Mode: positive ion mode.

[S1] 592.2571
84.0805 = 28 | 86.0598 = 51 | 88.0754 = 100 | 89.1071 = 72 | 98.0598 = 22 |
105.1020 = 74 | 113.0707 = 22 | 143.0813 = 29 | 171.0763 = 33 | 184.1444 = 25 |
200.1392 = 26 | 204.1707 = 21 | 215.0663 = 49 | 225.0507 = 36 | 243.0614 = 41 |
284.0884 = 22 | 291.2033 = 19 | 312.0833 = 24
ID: Formula candidates: C21H42N3O16+ 0.82. Assuming C21H42N3O16+: peaks explained: 312.0833 C12H14N3O7+, 284.0884 C11H14N3O6+, 243.0614 C9H11N2O6+, 225.0507 C9H9N2O5+, 215.0663 C8H11N2O5+, 204.1707 C9H22N3O2+, 200.1392 C9H18N3O2+, 184.1444 C9H18N3O+, 171.0763 C7H11N2O3+, 143.0813 C6H11N2O2+, 113.0707 C5H9N2O+, 105.1020 C4H13N2O+, 98.0598 C5H8NO+, 89.1071 C4H13N2+, 88.0754 C4H10NO+, 86.0598 C4H8NO+, 84.0805 C5H10N+. Eluted at 65 s.

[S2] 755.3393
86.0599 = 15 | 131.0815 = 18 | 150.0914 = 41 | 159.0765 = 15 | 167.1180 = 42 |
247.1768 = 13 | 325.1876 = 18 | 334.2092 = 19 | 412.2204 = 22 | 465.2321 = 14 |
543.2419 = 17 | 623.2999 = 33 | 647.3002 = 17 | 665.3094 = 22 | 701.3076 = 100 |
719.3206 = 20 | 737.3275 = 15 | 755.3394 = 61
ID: Mass differences fit H2O to 737.3275, 3 H2O to 701.3076. By mass alone: 167.1180 C9H15N2O+, 159.0765 C6H11N2O3+, 150.0914 C9H12NO+, 131.0815 C5H11N2O2+, 86.0599 C4H8NO+. Eluted at 65 s.

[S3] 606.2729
86.0599 = 40 <C4H8NO+> | 89.1072 = 57 <C4H13N2+> | 113.0708 = 19 <C5H9N2O+> | 117.1022 = 16 <C5H13N2O+> | 199.0715 = 24 <C8H11N2O4+> |
209.0561 = 16 | 227.0665 = 31 | 247.1767 = 42 <C10H23N4O3+> | 296.0883 = 30 | 313.1145 = 16 <C12H17N4O6+> |
331.1252 = 17 <C12H19N4O7+> | 334.2086 = 49 <C13H28N5O5+> | 454.1573 = 14 <C20H26N2O10+•> | 472.1667 = 25 <C18H26N5O10+> | 542.2548 = 14 <C22H36N7O9+ loss of CH2O2 + H2O> |
560.2672 = 100 <C22H38N7O10+ loss of CH2O2> | 588.2620 = 75 <C23H38N7O11+ loss of H2O> | 606.2731 = 91 <precursor>
ID: Likely formula C23H39N7O12 ([M+H]+, ion C23H40N7O12+). Eluted at 66 s.
Chance of each structure for C23H39N7O12 [M+H]+: NCCCCNC(=O)C(CCCN(O)C=O)NC(=O)C(CO)NC(=O)C(NC(=O)C(CCC=O)NC=O)C(O)C(=O)O (in silico) (14%); none of these (86%)

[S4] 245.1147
70.0655 = 23 <C4H8N+> | 98.0606 = 6 <C5H8NO+> | 120.0816 = 21 <C8H10N+> | 122.0722 = 13 | 135.0675 = 39 <C8H9NO+•> |
147.0676 = 30 | 154.0748 = 4 | 159.0678 = 4 | 200.0949 = 9 | 227.1062 = 100 |
245.1171 = 47 <precursor>
ID: Likely formula C11H12N6O ([M+H]+, ion C11H13N6O+). Eluted at 66 s.

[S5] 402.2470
70.0649 = 72 <C4H8N+> | 72.0805 = 8 <C4H10N+> | 75.0551 = 20 <C2H7N2O+> | 86.0598 = 5 <C4H8NO+> | 86.0962 = 25 <C5H12N+> |
112.0866 = 15 <C5H10N3+> | 115.0864 = 22 <C5H11N2O+> | 122.0709 = 10 <C6H8N3+> | 127.0864 = 6 <C6H11N2O+> | 143.1178 = 100 <C7H15N2O+> |
171.1127 = 6 <C8H15N2O2+> | 172.1081 = 12 <C7H14N3O2+> | 173.0920 = 15 <C7H13N2O3+> | 195.1126 = 5 <C10H15N2O2+> | 215.1141 = 53 <C8H15N4O3+> |
244.1299 = 5 <C10H18N3O4+> | 281.1085 = 5 | 402.2479 = 33 <precursor>
ID: Likely formula C16H31N7O5 ([M+H]+, ion C16H32N7O5+). Eluted at 68 s.

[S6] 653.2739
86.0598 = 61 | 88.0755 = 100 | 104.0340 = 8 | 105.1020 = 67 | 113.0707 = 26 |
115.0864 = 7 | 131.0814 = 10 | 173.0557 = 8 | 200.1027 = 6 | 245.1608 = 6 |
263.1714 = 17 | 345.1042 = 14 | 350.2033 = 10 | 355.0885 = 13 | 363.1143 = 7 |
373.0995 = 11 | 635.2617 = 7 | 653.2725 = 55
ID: By mass alone: 173.0557 C6H9N2O4+, 131.0814 C5H11N2O2+, 115.0864 C5H11N2O+, 113.0707 C5H9N2O+, 105.1020 C4H13N2O+, 104.0340 C3H6NO3+, 88.0755 C4H10NO+, 86.0598 C4H8NO+. Eluted at 68 s.

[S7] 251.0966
70.0650 = 54 <C4H8N+> | 81.0446 = 57 <C4H5N2+> | 84.0807 = 15 <C5H10N+> | 85.0647 = 39 <C5H9O+> | 86.0964 = 15 <C5H12N+> |
99.0261 = 10 <C5H7S+> | 110.0712 = 85 <C5H8N3+> | 122.0713 = 55 <C6H8N3+> | 139.0979 = 78 <C6H11N4+> | 167.0928 = 11 <C7H11N4O+ loss of C4H4S> |
177.0782 = 13 | 178.1347 = 11 | 179.0522 = 13 | 192.0593 = 16 <C9H10N3S+ loss of C2H5NO> | 206.0814 = 24 |
210.0702 = 76 <C9H12N3OS+ loss of C2H3N> | 220.0788 = 26 | 251.0969 = 100 <precursor>
ID: Best ion formula, uncertain: C11H15N4OS+. Eluted at 68 s.

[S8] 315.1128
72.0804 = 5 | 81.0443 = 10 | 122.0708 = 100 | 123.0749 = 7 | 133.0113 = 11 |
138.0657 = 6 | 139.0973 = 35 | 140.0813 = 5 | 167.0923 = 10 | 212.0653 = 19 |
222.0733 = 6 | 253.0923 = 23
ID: By mass alone: 167.0923 C7H11N4O+, 140.0813 C6H10N3O+, 139.0973 C6H11N4+, 138.0657 C6H8N3O+, 122.0708 C6H8N3+, 81.0443 C4H5N2+. Formula candidates: C12H19N4O4S+ 0.13. Eluted at 68 s.

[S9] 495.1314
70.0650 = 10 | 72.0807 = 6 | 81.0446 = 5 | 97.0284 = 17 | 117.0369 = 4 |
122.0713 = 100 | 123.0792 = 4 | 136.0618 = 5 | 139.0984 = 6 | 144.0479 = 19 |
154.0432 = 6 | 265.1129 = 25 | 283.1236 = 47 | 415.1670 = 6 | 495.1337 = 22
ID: By mass alone: 122.0713 C6H8N3+, 97.0284 C5H5O2+, 72.0807 C4H10N+, 70.0650 C4H8N+. Eluted at 68 s.

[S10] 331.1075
68.0499 = 5 <C4H6N+> | 70.0654 = 51 <C4H8N+> | 72.0811 = 24 <C4H10N+> | 81.0451 = 14 <C4H5N2+> | 84.0812 = 32 <C5H10N+> |
85.0652 = 9 <C5H9O+> | 86.0604 = 12 <C4H8NO+> | 86.0966 = 5 <C5H12N+> | 110.0720 = 5 <C5H8N3+> | 113.0717 = 5 <C5H9N2O+> |
115.0871 = 6 <C5H11N2O+> | 122.0721 = 100 <C6H8N3+> | 123.0795 = 6 <C8H11O+> | 129.1031 = 48 <C6H13N2O+> | 139.0988 = 38 |
150.0672 = 5 | 167.0935 = 6 <C7H11N4O+> | 331.1099 = 5 <precursor>
ID: Likely formula C12H18N4O5S ([M+H]+, ion C12H19N4O5S+). A better scan would help confirm this. Eluted at 70 s.
Chance of each structure for C12H18N4O5S [M+H]+: CC(=C(CCO)S(=O)(=O)O)N(C=O)Cc1cnc(C)nc1N (28%); none of these (72%)

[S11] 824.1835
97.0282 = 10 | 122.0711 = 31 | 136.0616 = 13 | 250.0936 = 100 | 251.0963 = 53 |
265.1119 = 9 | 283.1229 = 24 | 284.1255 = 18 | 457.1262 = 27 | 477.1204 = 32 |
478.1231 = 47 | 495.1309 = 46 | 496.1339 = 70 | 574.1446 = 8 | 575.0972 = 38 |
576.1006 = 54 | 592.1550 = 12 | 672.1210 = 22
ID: By mass alone: 136.0616 C5H6N5+, 122.0711 C6H8N3+, 97.0282 C5H5O2+. Eluted at 70 s.

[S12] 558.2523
72.0806 = 5 <C4H10N+> | 84.0442 = 6 <C4H6NO+> | 86.0598 = 5 <C4H8NO+> | 122.0714 = 5 <C6H8N3+> | 127.0862 = 19 <C6H11N2O+> |
130.0497 = 4 <C5H8NO3+> | 141.0653 = 6 <C6H9N2O2+> | 147.0761 = 19 <C5H11N2O3+> | 155.0812 = 11 <C7H11N2O2+> | 159.0764 = 6 <C6H11N2O3+> |
187.0714 = 5 <C7H11N2O4+> | 226.1178 = 4 <C10H16N3O3+> | 227.1025 = 5 <C10H15N2O4+> | 244.1001 = 5 | 244.1293 = 100 <C10H18N3O4+> |
301.1510 = 23 <C12H21N4O5+> | 372.1883 = 10 <C15H26N5O6+>
ID: Best ion formula, uncertain: C22H36N7O10+. Another ion of the same compound would help confirm this. Eluted at 70 s.

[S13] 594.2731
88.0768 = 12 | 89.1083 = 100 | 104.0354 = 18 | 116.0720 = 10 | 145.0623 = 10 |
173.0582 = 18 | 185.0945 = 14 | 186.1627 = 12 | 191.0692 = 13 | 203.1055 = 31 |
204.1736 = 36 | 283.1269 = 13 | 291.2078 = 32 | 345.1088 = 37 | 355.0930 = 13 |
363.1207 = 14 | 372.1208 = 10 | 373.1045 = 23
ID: Best ion formula, uncertain: C22H40N7O12+. Another ion of the same compound would help confirm this. Eluted at 71 s.

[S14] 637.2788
86.0599 = 67 <C4H8NO+> | 89.1072 = 48 <C4H13N2+> | 104.0341 = 9 <C3H6NO3+> | 113.0708 = 32 <C5H9N2O+> | 114.0549 = 8 <C5H8NO2+> |
131.0815 = 12 <C5H11N2O2+> | 145.0607 = 5 <C5H9N2O3+> | 173.0558 = 7 <C6H9N2O4+> | 200.1031 = 6 <C8H14N3O3+> | 200.1393 = 5 <C9H18N3O2+> |
229.1662 = 7 <C10H21N4O2+> | 247.1767 = 30 <C10H23N4O3+> | 334.2086 = 24 <C13H28N5O5+> | 345.1042 = 15 | 355.0885 = 10 <C13H15N4O8+> |
363.1147 = 7 <C12H19N4O9+> | 373.0995 = 9 <C13H17N4O9+> | 637.2772 = 100 <precursor>
ID: Tentatively Malleobactin A, NCCCCNC(=O)C(CCCN(O)C=O)NC(=O)C(CO)NC(=O)C(NC(=O)C(CCC[N+](=O)[O-])NC=O)C(O)C(=O)O or a related isomer (C23H40N8O13, [M+H]+). Likely class: Carboxylic acids and derivatives. Eluted at 71 s.
Chance of each structure for C23H40N8O13 [M+H]+: Malleobactin A, NCCCCNC(=O)C(CCCN(O)C=O)NC(=O)C(CO)NC(=O)C(NC(=O)C(CCC[N+](=O)[O-])NC=O)C(O)C(=O)O (37%); none of these (63%)

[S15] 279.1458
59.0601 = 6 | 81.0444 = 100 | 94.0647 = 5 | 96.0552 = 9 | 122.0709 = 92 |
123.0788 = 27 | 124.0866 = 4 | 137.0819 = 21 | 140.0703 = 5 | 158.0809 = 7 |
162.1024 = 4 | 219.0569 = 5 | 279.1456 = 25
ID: By mass alone: 158.0809 C7H12NO3+, 137.0819 C6H9N4+, 122.0709 C6H8N3+, 96.0552 C4H6N3+, 81.0444 C4H5N2+, 59.0601 C2H7N2+. Formula candidates: C13H19N4O3+ 0.23. Eluted at 72 s.

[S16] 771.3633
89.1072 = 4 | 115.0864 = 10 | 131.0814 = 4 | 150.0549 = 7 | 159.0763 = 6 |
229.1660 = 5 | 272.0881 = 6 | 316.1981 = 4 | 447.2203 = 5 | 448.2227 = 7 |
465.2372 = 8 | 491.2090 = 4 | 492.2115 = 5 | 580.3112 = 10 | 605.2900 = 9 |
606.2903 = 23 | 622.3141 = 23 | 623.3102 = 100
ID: By mass alone: 159.0763 C6H11N2O3+, 115.0864 C5H11N2O+. Eluted at 72 s.

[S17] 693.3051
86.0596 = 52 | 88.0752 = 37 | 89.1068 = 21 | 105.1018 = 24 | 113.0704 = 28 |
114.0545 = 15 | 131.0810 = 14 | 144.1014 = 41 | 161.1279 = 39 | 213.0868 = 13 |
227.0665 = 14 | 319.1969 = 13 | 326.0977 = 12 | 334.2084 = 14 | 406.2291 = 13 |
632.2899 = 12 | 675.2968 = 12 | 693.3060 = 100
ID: By mass alone: 161.1279 C7H17N2O2+, 144.1014 C7H14NO2+, 131.0810 C5H11N2O2+, 114.0545 C5H8NO2+, 113.0704 C5H9N2O+, 105.1018 C4H13N2O+, 89.1068 C4H13N2+, 88.0752 C4H10NO+, 86.0596 C4H8NO+. Eluted at 72 s.

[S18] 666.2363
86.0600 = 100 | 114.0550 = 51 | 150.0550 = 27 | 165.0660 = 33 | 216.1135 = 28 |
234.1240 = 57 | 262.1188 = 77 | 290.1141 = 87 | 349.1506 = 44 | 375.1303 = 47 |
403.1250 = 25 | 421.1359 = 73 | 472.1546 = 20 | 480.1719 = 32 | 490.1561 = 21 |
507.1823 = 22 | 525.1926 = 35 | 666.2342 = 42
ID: By mass alone: 114.0550 C5H8NO2+, 86.0600 C4H8NO+. Eluted at 73 s.

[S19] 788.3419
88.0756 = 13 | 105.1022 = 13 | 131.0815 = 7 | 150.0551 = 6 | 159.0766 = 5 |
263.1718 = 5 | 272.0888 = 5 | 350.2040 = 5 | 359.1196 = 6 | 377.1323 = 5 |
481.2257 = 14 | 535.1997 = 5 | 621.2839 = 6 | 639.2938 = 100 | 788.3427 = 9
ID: By mass alone: 159.0766 C6H11N2O3+, 131.0815 C5H11N2O2+, 105.1022 C4H13N2O+, 88.0756 C4H10NO+. Eluted at 74 s.

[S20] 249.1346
56.0495 = 5 <C3H6N+> | 81.0446 = 13 <C4H5N2+> | 122.0712 = 8 <C6H8N3+> | 123.0790 = 8 <C6H9N3+•> | 134.0712 = 8 <C7H8N3+> |
137.0821 = 8 <C6H9N4+> | 148.0869 = 8 <C8H10N3+> | 162.1026 = 5 <C9H12N3+ loss of C3H5NO2> | 174.1026 = 33 <C10H12N3+ loss of C2H5NO2> | 176.0819 = 11 <C9H10N3O+ loss of C3H7NO> |
178.0976 = 9 <C9H12N3O+ loss of C3H5NO> | 186.1026 = 8 <C11H12N3+ loss of CH5NO2> | 189.1135 = 6 <C10H13N4+ loss of C2H4O2> | 190.1212 = 7 <C10H14N4+•> | 203.1291 = 6 <C11H15N4+ loss of CH2O2> |
204.1133 = 7 <C11H14N3O+ loss of CH3NO> | 219.1242 = 57 <C11H15N4O+ loss of CH2O> | 249.1346 = 100 <precursor>
ID: Best ion formula, uncertain: C12H17N4O2+. Eluted at 74 s.

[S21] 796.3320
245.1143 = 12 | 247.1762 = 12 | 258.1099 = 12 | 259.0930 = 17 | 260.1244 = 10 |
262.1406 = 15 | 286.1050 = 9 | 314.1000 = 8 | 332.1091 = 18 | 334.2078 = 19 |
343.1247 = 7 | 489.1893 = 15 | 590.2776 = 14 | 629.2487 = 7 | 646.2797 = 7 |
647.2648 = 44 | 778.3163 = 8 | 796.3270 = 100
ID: Unassigned. Eluted at 74 s.

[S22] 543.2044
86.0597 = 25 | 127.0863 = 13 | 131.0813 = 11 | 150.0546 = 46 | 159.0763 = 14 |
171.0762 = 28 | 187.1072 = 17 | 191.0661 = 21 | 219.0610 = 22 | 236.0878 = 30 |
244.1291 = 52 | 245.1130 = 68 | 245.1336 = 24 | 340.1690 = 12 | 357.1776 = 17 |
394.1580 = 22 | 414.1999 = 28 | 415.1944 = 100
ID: By mass alone: 171.0762 C7H11N2O3+, 159.0763 C6H11N2O3+, 131.0813 C5H11N2O2+, 127.0863 C6H11N2O+, 86.0597 C4H8NO+. Eluted at 75 s.

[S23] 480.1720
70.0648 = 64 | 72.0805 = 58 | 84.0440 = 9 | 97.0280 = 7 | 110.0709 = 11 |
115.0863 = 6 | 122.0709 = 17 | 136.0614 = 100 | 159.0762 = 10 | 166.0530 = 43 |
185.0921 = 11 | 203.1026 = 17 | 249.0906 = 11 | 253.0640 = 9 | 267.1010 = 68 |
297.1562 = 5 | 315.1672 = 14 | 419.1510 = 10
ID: By mass alone: 159.0762 C6H11N2O3+, 136.0614 C5H6N5+, 122.0709 C6H8N3+, 115.0863 C5H11N2O+, 110.0709 C5H8N3+, 97.0280 C5H5O2+, 84.0440 C4H6NO+, 72.0805 C4H10N+, 70.0648 C4H8N+. Eluted at 75 s.

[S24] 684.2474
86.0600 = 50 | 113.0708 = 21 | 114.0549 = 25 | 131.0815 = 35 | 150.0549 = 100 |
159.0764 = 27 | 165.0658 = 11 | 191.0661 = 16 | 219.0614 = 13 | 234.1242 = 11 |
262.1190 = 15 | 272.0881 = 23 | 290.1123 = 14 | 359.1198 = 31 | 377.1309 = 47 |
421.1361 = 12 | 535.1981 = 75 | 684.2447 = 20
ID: By mass alone: 159.0764 C6H11N2O3+, 131.0815 C5H11N2O2+, 114.0549 C5H8NO2+, 113.0708 C5H9N2O+, 86.0600 C4H8NO+. Formula candidates: C26H42N3O18+ 0.20. Eluted at 75 s.

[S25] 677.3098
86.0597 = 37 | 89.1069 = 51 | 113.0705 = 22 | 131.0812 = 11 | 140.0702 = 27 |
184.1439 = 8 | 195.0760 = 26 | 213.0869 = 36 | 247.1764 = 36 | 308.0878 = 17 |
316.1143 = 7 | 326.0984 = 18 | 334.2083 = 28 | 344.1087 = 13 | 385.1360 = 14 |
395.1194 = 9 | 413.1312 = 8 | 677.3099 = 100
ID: By mass alone: 140.0702 C7H10NO2+, 131.0812 C5H11N2O2+, 113.0705 C5H9N2O+, 89.1069 C4H13N2+, 86.0597 C4H8NO+. Eluted at 76 s.

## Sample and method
Organism: Burkholderia
Acquired on: Orbitrap ID-X
Preparation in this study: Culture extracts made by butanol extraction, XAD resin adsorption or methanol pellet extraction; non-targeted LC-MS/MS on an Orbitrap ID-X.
Extract: XAD resin
Medium: M9
Method: Orbitrap ID-X LC-MS/MS
Dataset: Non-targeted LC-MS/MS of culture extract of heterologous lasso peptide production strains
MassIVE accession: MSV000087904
